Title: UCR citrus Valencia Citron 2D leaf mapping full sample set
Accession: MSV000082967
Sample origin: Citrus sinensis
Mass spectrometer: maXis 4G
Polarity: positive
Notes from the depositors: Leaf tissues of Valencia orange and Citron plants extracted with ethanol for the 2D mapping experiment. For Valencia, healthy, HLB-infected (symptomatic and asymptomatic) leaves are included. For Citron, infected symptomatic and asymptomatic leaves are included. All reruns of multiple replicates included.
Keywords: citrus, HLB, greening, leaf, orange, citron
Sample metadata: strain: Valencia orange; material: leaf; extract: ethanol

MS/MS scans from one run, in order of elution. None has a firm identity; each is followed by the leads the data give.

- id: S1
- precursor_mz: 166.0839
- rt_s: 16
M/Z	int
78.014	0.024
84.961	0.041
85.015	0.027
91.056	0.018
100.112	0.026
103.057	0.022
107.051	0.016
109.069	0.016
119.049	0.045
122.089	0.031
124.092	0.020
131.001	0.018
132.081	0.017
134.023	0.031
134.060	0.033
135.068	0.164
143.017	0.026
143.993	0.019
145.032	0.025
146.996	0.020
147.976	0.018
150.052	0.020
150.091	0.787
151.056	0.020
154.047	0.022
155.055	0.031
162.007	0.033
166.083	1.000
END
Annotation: Tentative composition C7H13NNaO2+. Another ion of the same compound would help confirm this.

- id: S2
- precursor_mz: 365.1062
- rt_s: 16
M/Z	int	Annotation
116.073	0.016
132.057	0.010
135.080	0.012	C9H11O+
144.101	0.015
149.017	0.011
160.081	0.018
175.022	0.009	C6H7O6+
175.113	0.010
179.022	0.009
185.043	0.122	C6H10NaO5+
185.098	0.014
186.049	0.016
191.043	0.009
200.043	0.019
203.052	0.171	C6H12NaO6+
204.058	0.012
222.032	0.012
243.150	0.011
248.044	0.010
260.105	0.019
264.062	0.016
281.066	0.011
282.088	0.028
318.013	0.009
345.025	0.009
362.164	0.009
363.098	0.026
365.106	1.000
END
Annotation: Tentative composition C12H22NaO11+. Confidence 0.90.

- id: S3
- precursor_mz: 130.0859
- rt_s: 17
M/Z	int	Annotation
78.996	0.016
82.040	0.033
83.049	0.021	C5H7O+ loss of CH5NO
84.045	0.091	C4H6NO+ loss of C2H6O
84.080	0.271	C5H10N+ loss of CH2O2
85.062	0.022
86.100	0.044
88.952	0.021
90.903	0.022
112.009	0.020
113.059	0.024	C6H9O2+ loss of NH3
114.091	0.021
120.029	0.020
121.967	0.061
130.087	1.000	C6H12NO2+ precursor
END
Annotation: Ion C6H12NO2+, likely [M+H]+ of C6H11NO2; structure open. Class: Carboxylic acids and derivatives. Confidence 0.81.
Candidates for C6H11NO2 [M+H]+, with the chance of each: cycloleucine, NC1(C(=O)O)CCCC1: 19%; something else: 81%

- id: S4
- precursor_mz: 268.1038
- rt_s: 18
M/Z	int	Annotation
111.043	0.073	C6H7O2+
132.958	0.089
136.039	0.119	C7H6NO2+
136.061	1.000	C5H6N5+
144.101	0.066	C7H14NO2+
150.083	0.079
170.911	0.102
174.029	0.096
174.957	0.086
177.049	0.132
179.041	0.079
190.010	0.069
200.041	0.092	C5H6N5O4+ loss of C5H8
215.983	0.083
217.867	0.076
218.037	0.109
220.969	0.099
222.985	0.106
223.053	0.066
225.026	0.069
239.983	0.083
240.035	0.109
245.042	0.168
248.967	0.073
251.995	0.106
259.164	0.073
266.013	0.102
268.104	0.584	C10H14N5O4+ precursor
END
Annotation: Tentative composition C10H14N5O4+. Confidence 0.57.

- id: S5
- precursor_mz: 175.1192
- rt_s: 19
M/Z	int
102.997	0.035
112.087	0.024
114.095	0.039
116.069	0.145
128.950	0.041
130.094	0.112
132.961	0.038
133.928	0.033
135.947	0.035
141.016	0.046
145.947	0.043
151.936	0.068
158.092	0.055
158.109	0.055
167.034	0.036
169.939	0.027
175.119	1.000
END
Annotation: [M+H]+ of C6H14N4O2; a weak lead is Arginine, NC(N)=NCCCC(N)C(=O)O or something close to it.

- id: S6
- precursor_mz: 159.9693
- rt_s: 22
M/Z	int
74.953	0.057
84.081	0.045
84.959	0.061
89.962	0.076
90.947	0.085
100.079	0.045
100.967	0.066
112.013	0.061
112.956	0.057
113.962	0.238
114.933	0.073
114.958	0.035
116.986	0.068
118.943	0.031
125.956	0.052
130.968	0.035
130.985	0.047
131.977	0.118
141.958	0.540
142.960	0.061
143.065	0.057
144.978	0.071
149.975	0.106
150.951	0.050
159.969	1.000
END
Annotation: Neutral losses: H2O to 141.958.

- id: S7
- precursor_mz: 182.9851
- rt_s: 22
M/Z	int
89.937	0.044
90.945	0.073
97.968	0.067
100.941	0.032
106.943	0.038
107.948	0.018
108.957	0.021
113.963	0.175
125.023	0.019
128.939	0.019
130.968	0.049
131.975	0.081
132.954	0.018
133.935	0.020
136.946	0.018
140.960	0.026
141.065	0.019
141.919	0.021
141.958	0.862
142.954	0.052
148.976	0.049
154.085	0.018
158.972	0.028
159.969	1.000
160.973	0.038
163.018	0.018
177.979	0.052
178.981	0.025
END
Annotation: Likely inorganic or metal-containing ion. Confidence 0.80.

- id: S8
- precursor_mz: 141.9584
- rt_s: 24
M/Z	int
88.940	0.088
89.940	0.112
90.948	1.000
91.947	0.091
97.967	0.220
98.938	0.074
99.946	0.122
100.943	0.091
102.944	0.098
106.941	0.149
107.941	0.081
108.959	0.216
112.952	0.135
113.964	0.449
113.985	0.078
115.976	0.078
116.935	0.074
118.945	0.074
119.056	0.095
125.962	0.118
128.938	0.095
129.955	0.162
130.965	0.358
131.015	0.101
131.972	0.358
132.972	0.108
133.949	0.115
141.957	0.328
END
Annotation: Likely inorganic or metal-containing ion. Confidence 0.80.

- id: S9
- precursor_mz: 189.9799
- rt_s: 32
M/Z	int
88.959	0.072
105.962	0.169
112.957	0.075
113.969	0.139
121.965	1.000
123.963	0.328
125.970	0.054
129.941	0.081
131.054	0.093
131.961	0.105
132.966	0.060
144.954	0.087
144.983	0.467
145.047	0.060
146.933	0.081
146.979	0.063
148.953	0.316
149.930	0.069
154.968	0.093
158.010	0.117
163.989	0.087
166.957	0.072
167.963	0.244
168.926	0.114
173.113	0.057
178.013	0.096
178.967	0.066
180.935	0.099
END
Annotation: Likely inorganic or metal-containing ion. A better scan would help confirm this. Confidence 0.78.

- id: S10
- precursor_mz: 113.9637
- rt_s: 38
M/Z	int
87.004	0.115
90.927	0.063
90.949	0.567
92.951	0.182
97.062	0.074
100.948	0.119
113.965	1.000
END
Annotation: Likely inorganic or metal-containing ion. Confidence 0.80.

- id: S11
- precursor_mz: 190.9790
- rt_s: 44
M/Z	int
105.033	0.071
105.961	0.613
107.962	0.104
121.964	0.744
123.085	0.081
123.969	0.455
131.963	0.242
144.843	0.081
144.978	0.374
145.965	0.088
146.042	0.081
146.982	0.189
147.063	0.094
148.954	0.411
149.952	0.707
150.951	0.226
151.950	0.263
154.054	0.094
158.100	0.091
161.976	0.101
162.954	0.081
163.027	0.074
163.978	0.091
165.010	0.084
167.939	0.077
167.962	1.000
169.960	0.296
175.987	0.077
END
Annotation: Likely inorganic or metal-containing ion. Confidence 0.80.

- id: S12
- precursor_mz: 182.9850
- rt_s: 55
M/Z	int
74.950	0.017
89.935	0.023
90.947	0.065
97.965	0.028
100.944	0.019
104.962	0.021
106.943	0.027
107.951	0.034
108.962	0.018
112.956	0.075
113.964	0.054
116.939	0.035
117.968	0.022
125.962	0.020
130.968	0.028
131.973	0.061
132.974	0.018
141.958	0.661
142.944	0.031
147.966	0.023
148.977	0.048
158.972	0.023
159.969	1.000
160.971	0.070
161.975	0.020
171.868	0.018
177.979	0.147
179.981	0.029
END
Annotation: Likely inorganic or metal-containing ion. Confidence 0.80.

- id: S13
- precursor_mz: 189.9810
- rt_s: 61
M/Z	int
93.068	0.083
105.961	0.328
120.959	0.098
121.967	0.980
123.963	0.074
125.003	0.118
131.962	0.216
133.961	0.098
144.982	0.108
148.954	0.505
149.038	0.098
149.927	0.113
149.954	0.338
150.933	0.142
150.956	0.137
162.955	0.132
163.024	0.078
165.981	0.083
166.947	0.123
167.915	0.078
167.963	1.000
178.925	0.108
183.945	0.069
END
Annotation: Likely inorganic or metal-containing ion. Confidence 0.80.

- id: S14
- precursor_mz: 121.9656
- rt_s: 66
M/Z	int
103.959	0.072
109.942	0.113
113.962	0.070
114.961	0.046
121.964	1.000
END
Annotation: Likely inorganic or metal-containing ion. A better scan would help confirm this. Confidence 0.78.

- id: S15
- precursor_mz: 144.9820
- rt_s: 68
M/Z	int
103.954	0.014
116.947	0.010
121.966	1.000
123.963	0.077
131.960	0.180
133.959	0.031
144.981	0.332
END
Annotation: Likely inorganic or metal-containing ion. Confidence 0.80.
